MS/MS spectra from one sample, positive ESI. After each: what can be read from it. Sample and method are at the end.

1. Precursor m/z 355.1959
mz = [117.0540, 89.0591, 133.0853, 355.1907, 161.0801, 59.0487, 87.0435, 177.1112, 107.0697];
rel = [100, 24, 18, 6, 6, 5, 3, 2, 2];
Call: [M+H]+ of C15H30O9; best candidate, uncertain: COC(=O)COCCOCCOCCOCCOCCOCCO. Likely class: Carboxylic acids and derivatives. tR 3.7 min.
Structure candidates for C15H30O9 [M+H]+, most likely first: COC(=O)COCCOCCOCCOCCOCCOCCO, p=62%; not listed, p=38%
Annotated peaks: 59.0487: C3H7O+; 89.0591: C4H9O2+; 117.0540: C5H9O3+; 133.0853: C6H13O3+; 161.0801: C7H13O4+; 355.1907: C15H31O9+ precursor

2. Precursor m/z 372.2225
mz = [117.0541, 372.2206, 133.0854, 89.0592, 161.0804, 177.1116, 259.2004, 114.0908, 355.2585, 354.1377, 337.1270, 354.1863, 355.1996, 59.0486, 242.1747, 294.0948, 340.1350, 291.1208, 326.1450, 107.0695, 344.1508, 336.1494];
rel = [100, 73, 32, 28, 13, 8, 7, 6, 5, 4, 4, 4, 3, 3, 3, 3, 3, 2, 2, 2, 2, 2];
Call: Likely COC(=O)COCCOCCOCCOCCOCCOCCO (C15H30O9, [M+NH4]+). Likely class: Carboxylic acids and derivatives. tR 3.7 min.
Structure candidates for C15H30O9 [M+NH4]+, most likely first: COC(=O)COCCOCCOCCOCCOCCOCCO, p=71%; O=C(O)CCOCCOCCOCCOCCOCCOCCO, p=5%; not listed, p=24%
Annotated peaks: 89.0592: C4H9O2+ (piece *CCOCCO); 117.0541: C5H9O3+; 133.0854: C6H13O3+ (piece *CCOCCOCCO); 161.0804: C7H13O4+; 177.1116: C8H17O4+ (piece *CCOCCOCCOCCO); 372.2206: C15H34NO9+ precursor

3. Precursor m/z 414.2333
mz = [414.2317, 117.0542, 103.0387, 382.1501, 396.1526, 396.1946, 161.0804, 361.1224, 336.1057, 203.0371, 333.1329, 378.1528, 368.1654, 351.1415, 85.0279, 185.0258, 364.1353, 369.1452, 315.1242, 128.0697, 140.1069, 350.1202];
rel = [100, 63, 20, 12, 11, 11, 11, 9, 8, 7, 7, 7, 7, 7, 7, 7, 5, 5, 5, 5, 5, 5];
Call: Ion C17H36NO10+, likely [M+NH4]+ of C17H32O10; structure open. A better scan would help confirm this. tR 3.8 min.
Structure candidates for C17H32O10 [M+NH4]+, most likely first: COC(=O)CCOCCOCCOCCOCCOCCOCC(=O)OC, p=16%; COC(=O)CCOCCOCCOCCOCCOCCOCCC(=O)O, p=7%; CCOC(=O)COCCOCCOCCOCCOCCOCC(=O)OC (in silico), p=7%; not listed, p=70%
Annotated peaks: 85.0279: C4H5O2+; 103.0387: C4H7O3+; 117.0542: C5H9O3+; 161.0804: C7H13O4+; 414.2317: C17H36NO10+ precursor

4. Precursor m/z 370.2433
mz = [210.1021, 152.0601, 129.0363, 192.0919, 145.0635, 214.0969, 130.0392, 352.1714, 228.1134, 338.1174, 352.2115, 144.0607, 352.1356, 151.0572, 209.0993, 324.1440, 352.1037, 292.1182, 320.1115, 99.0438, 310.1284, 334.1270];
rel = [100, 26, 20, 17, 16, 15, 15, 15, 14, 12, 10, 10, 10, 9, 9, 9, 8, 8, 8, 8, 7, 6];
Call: Best ion formula, uncertain: C16H36NO8+. This ion alone may not settle the call. tR 3.8 min.

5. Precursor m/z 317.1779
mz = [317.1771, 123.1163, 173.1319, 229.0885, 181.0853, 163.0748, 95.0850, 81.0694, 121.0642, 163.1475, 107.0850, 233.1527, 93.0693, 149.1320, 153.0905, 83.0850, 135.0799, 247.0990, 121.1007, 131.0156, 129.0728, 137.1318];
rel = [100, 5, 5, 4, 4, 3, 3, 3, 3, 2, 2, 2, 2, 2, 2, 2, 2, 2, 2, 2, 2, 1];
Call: Best ion formula, uncertain: C16H29O4S+. This ion alone may not settle the call. tR 3.8 min.
Annotated peaks: 81.0694: C6H9+; 83.0850: C6H11+; 93.0693: C7H9+; 95.0850: C7H11+; 107.0850: C8H11+; 121.0642: C8H9O+; 121.1007: C9H13+; 123.1163: C9H15+; 129.0728: C7H13S+; 131.0156: C5H7O2S+; 135.0799: C9H11O+; 137.1318: C10H17+; 149.1320: C11H17+; 153.0905: C9H13O2+; 163.0748: C10H11O2+; 163.1475: C12H19+; 173.1319: C13H17+; 181.0853: C10H13O3+; 229.0885: C11H17O3S+ loss of C5H12O; 233.1527: C15H21O2+ loss of CH8O2S; 247.0990: C11H19O4S+ loss of C5H10; 317.1771: C16H29O4S+ precursor

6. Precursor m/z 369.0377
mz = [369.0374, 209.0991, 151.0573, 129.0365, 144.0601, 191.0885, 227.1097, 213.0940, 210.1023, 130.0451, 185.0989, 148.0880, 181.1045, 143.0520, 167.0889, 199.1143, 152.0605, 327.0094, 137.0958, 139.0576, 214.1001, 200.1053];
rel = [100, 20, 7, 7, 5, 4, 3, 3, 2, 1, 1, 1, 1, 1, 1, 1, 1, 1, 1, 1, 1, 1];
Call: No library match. Ranked ion formulas (unconfirmed): C16H18O4PS2+, score 0.37. tR 3.8 min.

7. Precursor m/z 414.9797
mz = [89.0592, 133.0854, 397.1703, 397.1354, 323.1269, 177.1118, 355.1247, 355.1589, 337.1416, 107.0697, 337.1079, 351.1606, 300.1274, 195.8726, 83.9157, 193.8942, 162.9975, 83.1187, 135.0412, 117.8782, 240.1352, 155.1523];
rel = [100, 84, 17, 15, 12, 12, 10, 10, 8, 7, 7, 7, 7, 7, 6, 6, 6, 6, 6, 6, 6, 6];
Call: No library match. No confident formula. By mass alone: 133.0854 C6H13O3+, 107.0697 C4H11O3+, 89.0592 C4H9O2+. tR 3.8 min.

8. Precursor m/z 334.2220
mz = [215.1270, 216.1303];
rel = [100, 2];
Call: Ion C16H32NO6+, likely [M+NH4]+ of C16H28O6; structure open. A better scan would help confirm this. tR 3.9 min.
Annotated peaks: 215.1270: C11H19O4+

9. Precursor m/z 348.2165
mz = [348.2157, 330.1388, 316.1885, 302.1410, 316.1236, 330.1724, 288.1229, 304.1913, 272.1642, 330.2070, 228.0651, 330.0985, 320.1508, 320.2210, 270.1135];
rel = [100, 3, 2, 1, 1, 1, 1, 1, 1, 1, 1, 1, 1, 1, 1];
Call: Best ion formula, uncertain: C20H30NO4+. tR 3.9 min.

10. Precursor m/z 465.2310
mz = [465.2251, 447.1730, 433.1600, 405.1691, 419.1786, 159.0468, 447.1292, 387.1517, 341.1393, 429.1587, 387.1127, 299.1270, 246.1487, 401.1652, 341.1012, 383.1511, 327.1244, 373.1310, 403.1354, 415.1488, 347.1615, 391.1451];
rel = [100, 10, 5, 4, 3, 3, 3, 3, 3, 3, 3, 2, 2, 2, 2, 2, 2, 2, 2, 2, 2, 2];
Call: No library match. No confident formula. tR 3.9 min.

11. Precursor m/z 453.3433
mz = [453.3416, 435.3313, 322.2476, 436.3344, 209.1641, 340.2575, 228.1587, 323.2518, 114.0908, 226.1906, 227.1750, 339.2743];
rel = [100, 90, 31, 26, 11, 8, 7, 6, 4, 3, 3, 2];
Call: [M+H]+ of C24H44N4O4; best candidate, uncertain: O=C1CCCCCNC(=O)CCCCCNC(=O)CCCCCNC(=O)CCCCCN1. tR 3.9 min.
Structure candidates for C24H44N4O4 [M+H]+, most likely first: O=C1CCCCCNC(=O)CCCCCNC(=O)CCCCCNC(=O)CCCCCN1, p=65%; not listed, p=35%
Annotated peaks: 209.1641: C12H21N2O+; 228.1587: C12H22NO3+; 322.2476: C18H32N3O2+; 340.2575: C18H34N3O3+; 435.3313: C24H43N4O3+ loss of H2O; 453.3416: C24H45N4O4+ precursor

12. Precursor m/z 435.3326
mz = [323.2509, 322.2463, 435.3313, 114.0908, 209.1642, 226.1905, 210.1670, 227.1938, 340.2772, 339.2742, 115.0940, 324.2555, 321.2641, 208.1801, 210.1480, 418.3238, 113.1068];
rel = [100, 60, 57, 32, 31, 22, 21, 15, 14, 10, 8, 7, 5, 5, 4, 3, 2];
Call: Best ion formula, uncertain: C24H43N4O3+. tR 3.9 min.

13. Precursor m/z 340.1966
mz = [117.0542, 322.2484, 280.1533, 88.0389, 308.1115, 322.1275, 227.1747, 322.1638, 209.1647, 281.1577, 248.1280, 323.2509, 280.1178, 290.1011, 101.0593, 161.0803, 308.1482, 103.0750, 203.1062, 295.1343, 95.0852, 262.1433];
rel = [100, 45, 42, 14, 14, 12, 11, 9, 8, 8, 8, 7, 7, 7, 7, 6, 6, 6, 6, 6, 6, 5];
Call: [M+NH4]+ of C14H26O8; a weak lead is CCOC(=O)CCOCCOCCOCCOCC(=O)OC or something close to it. tR 4.0 min.

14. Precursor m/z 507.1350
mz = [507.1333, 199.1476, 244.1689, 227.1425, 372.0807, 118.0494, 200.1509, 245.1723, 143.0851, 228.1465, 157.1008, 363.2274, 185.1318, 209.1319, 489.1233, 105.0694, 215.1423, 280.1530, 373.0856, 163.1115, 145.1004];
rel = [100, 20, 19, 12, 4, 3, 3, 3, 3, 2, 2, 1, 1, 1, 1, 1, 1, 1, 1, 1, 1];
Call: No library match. No confident formula. By mass alone: 157.1008 C12H13+, 143.0851 C11H11+, 118.0494 C4H8NO3+. tR 4.0 min.

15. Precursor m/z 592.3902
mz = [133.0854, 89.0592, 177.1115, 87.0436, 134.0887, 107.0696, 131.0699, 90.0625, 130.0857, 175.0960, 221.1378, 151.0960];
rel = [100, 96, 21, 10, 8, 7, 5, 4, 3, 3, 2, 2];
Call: Ion C26H58NO13+, likely [M+NH4]+ of C26H54O13; structure open. tR 4.0 min.
Structure candidates for C26H54O13 [M+NH4]+, most likely first: CCOCCOCCOCCOCCOCCOCCOCCOCCOCCOCCOCCOCCO, p=43%; OCCOCCOCCOCCOCCOCCCCOCCOCCOCCOCCOCCOCCO, p=5%; not listed, p=52%
Annotated peaks: 87.0436: C4H7O2+; 89.0592: C4H9O2+; 107.0696: C4H11O3+; 131.0699: C6H11O3+; 133.0854: C6H13O3+; 177.1115: C8H17O4+

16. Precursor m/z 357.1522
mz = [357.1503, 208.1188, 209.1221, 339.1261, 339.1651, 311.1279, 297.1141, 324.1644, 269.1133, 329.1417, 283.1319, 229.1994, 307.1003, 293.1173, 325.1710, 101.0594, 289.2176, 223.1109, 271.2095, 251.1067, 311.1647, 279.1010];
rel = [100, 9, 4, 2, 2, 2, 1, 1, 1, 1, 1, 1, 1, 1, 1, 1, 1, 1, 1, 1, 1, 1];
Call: Best ion formula, uncertain: C15H26NaO8+. This ion alone may not settle the call. tR 4.1 min.

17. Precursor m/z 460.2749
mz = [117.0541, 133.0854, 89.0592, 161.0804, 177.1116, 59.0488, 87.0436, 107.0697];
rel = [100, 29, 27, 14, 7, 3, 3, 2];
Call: Likely COC(=O)COCCOCCOCCOCCOCCOCCOCCOCCO (C19H38O11, [M+NH4]+). tR 4.1 min.
Structure candidates for C19H38O11 [M+NH4]+, most likely first: COC(=O)COCCOCCOCCOCCOCCOCCOCCOCCO, p=74%; O=C(O)CCOCCOCCOCCOCCOCCOCCOCCOCCO, p=5%; not listed, p=21%
Annotated peaks: 89.0592: C4H9O2+ (piece *CCOCCO); 117.0541: C5H9O3+; 133.0854: C6H13O3+ (piece *CCOCCOCCO); 161.0804: C7H13O4+; 177.1116: C8H17O4+ (piece *CCOCCOCCOCCO)

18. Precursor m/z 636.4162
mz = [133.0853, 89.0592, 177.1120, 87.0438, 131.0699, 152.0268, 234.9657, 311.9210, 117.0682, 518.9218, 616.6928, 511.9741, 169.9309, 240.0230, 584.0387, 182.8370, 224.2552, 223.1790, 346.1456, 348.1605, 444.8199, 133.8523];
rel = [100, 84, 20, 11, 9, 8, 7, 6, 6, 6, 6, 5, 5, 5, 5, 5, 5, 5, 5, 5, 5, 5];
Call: Best ion formula, uncertain: C28H62NO14+. This spectrum alone may not be enough to confirm it. tR 4.2 min.
Structure candidates for C28H58O14 [M+NH4]+, most likely first: COCCOCCOCCOCCOCCOCCOCCOCCOCCOCCOCCOCCOCCOC, p=30%; not listed, p=70%
Annotated peaks: 87.0438: C4H7O2+; 89.0592: C4H9O2+; 131.0699: C6H11O3+; 133.0853: C6H13O3+; 177.1120: C8H17O4+

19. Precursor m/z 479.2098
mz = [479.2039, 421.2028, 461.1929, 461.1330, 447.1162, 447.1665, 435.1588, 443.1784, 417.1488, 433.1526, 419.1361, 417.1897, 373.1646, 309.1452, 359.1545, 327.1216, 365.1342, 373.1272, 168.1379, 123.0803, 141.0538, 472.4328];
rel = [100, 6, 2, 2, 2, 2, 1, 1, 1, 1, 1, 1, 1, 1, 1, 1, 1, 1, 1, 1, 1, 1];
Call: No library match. No confident formula. By mass alone: 168.1379 C10H18NO+, 141.0538 C7H9O3+, 123.0803 C8H11O+. tR 4.2 min.

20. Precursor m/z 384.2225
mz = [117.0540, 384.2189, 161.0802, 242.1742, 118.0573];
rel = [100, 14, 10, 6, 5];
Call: [M+NH4]+ of C16H30O9; best candidate, uncertain: CCOC(=O)CCOCCOCCOCCOCCOCC(=O)OC. tR 4.3 min.
Structure candidates for C16H30O9 [M+NH4]+, most likely first: CCOC(=O)CCOCCOCCOCCOCCOCC(=O)OC, p=66%; not listed, p=34%
Annotated peaks: 117.0540: C5H9O3+; 161.0802: C7H13O4+; 242.1742: C13H24NO3+; 384.2189: C16H34NO9+ precursor

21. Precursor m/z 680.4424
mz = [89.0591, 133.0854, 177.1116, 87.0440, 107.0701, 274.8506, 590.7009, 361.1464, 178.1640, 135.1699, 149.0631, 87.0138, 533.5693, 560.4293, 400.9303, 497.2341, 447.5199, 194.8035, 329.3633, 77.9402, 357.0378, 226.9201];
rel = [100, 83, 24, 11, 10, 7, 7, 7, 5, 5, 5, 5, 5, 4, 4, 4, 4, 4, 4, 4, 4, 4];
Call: [M+NH4]+ of C30H62O15; a weak lead is OCCOCCOCCOCCOCCOCCOCCCCOCCOCCOCCOCCOCCOCCOCCO or something close to it. tR 4.3 min.
Structure candidates for C30H62O15 [M+NH4]+, most likely first: CCOCCOCCOCCOCCOCCOCCOCCOCCOCCOCCOCCOCCOCCOCCO, p=30%; OCCOCCOCCOCCOCCOCCOCCCCOCCOCCOCCOCCOCCOCCOCCO, p=17%; not listed, p=53%
Annotated peaks: 87.0440: C4H7O2+; 89.0591: C4H9O2+; 107.0701: C4H11O3+; 133.0854: C6H13O3+; 177.1116: C8H17O4+

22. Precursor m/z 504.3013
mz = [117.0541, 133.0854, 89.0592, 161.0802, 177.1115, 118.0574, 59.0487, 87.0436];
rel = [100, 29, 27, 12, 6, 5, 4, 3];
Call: Likely COC(=O)COCCOCCOCCOCCOCCOCCOCCOCCOCCO (C21H42O12, [M+NH4]+). tR 4.3 min.
Structure candidates for C21H42O12 [M+NH4]+, most likely first: COC(=O)COCCOCCOCCOCCOCCOCCOCCOCCOCCO, p=79%; not listed, p=21%
Annotated peaks: 89.0592: C4H9O2+ (piece *CCOCCO); 117.0541: C5H9O3+; 133.0854: C6H13O3+ (piece *CCOCCOCCO); 161.0802: C7H13O4+; 177.1115: C8H17O4+ (piece *CCOCCOCCOCCO)

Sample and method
Source given for the study: environmental samples
MS platform: LTQ Orbitrap Elite
Material: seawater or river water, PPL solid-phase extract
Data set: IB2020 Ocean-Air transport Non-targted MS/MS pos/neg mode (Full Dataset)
